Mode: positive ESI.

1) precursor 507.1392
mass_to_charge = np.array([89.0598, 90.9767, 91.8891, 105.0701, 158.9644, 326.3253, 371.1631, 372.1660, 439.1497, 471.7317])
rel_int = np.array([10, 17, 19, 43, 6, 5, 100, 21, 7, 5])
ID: Small ions: 105.0701 C8H9+, 89.0598 C4H9O2+. No confident formula. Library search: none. Eluted at 6.0 min.

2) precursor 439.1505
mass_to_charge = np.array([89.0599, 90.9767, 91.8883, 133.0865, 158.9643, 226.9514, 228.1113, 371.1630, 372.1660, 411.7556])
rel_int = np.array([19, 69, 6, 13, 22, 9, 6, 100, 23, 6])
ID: Small ions: 133.0865 C6H13O3+, 89.0599 C4H9O2+. Possible markers: 89.0599 (polyethylene glycol unit). No confident formula. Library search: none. Eluted at 6.1 min.

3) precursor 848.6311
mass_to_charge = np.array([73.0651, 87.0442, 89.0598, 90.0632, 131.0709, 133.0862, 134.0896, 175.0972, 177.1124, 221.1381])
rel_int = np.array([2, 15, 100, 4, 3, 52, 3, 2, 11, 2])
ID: Likely formula C42H86O15 ([M+NH4]+, ion C42H90NO15+). Estimated probability 0.77. Eluted at 6.3 min.
Peak assignments: 87.0442 = C4H7O2+ | 89.0598 = C4H9O2+ | 133.0862 = C6H13O3+ | 177.1124 = C8H17O4+
Structure candidates for C42H86O15 [M+NH4]+, most likely first: CCCCCCCCCCCCCCOCCOCCOCCOCCOCCOCCOCCOCCOCCOCCOCCOCCOCCOCCO: 47% | other: 53%

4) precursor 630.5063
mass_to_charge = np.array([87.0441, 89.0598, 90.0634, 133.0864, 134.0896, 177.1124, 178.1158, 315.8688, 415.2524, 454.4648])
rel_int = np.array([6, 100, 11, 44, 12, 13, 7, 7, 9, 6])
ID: Small ions: 133.0864 C6H13O3+, 89.0598 C4H9O2+, 87.0441 C4H7O2+. Possible markers: 133.0864 (polyethylene glycol unit), 89.0598 (polyethylene glycol unit). No confident formula. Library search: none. Eluted at 6.6 min.

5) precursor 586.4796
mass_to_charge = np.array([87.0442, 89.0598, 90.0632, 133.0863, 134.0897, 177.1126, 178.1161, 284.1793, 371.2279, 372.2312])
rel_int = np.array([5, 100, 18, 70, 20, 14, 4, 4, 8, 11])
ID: Small ions: 133.0863 C6H13O3+, 89.0598 C4H9O2+. Possible markers: 133.0863 (polyethylene glycol unit), 89.0598 (polyethylene glycol unit). No confident formula. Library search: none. Eluted at 6.6 min.

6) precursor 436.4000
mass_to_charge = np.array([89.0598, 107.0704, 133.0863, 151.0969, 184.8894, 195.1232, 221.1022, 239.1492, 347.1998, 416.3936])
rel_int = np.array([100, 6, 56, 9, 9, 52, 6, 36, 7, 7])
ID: [M+NH4]+ of C24H50O5; a weak lead is 2-[2-[2-(2-hexadecoxyethoxy)ethoxy]ethoxy]ethanol, CCCCCCCCCCCCCCCCOCCOCCOCCOCCO or something close to it. Estimated probability 0.70. Eluted at 6.6 min.
Peak assignments: 107.0704 = C4H11O3+ | 151.0969 = C6H15O4+ | 195.1232 = C8H19O5+
Structure candidates for C24H50O5 [M+NH4]+, most likely first: 2-[2-[2-(2-hexadecoxyethoxy)ethoxy]ethoxy]ethanol, CCCCCCCCCCCCCCCCOCCOCCOCCOCCO: 70% | other: 30%

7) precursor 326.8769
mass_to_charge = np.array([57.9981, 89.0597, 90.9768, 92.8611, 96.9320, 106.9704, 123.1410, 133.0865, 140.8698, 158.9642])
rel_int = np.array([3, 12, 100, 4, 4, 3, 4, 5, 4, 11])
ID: Reads as inorganic or metal-containing ion. Estimated probability 0.80. Eluted at 7.6 min.

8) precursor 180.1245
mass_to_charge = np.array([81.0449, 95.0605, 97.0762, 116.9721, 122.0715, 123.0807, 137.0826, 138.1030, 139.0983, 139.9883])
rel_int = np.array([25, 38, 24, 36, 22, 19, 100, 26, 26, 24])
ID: Tentative composition C8H14N5+. Estimated probability 0.58. Eluted at 7.8 min.
Peak assignments: 81.0449 = C4H5N2+ loss of C4H9N3 | 95.0605 = C5H7N2+ loss of C3H7N3 | 97.0762 = C5H9N2+ loss of C3H5N3 | 122.0715 = C6H8N3+ loss of C2H6N2 | 137.0826 = C6H9N4+ loss of C2H5N | 138.1030 = C7H12N3+ loss of CH2N2 | 139.0983 = C6H11N4+ loss of C2H3N

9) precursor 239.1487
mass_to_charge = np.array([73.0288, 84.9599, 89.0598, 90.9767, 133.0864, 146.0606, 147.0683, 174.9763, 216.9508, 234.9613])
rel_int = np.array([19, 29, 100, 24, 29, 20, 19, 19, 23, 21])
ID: Likely pentaethylene glycol, OCCOCCOCCOCCOCCO or a close isomer (C10H22O6, [M+H]+). Estimated probability 0.71. Eluted at 8.5 min.
Peak assignments: 73.0288 = C3H5O2+ | 89.0598 = C4H9O2+ | 133.0864 = C6H13O3+
Structure candidates for C10H22O6 [M+H]+, most likely first: pentaethylene glycol, OCCOCCOCCOCCOCCO: 44% | other: 56%

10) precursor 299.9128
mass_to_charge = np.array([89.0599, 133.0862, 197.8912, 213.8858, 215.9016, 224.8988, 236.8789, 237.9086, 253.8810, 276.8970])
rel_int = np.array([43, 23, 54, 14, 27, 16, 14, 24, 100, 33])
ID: Reads as inorganic or metal-containing ion. Estimated probability 0.80. Eluted at 8.5 min.

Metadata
Source: Mus musculus
Acquired on: Q Exactive
Sample metadata: treatment: mono-colonized with Bacteroides thetatiotaomicron; material: feces
Project: Mono-Colonized GF Reporter Mice
